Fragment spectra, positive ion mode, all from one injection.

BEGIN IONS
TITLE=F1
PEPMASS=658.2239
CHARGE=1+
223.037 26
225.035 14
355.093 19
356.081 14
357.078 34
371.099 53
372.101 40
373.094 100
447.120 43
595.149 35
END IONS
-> Ranked ion formulas (unconfirmed): C31H36N3O13+, score 0.10. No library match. Eluted at 28.3 min.

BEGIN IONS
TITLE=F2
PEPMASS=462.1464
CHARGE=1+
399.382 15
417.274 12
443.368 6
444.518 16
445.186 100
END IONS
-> Reads as siloxane background ion. This scan alone may not settle the call. (p = 0.93). Eluted at 27.9 min.

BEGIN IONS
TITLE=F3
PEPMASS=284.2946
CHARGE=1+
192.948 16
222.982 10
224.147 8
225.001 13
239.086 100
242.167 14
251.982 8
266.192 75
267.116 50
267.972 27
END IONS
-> Tentative composition C18H38NO+. Some main peaks are unassigned, so the spectrum may be mixed. Eluted at 27.8 min.

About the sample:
Sample origin: Mus musculus
MS platform: LTQ Orbitrap Velos Pro
Preparation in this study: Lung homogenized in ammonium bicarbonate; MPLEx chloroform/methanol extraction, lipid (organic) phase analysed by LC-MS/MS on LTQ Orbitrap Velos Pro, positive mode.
Material: lung
Time: 1 days
Method: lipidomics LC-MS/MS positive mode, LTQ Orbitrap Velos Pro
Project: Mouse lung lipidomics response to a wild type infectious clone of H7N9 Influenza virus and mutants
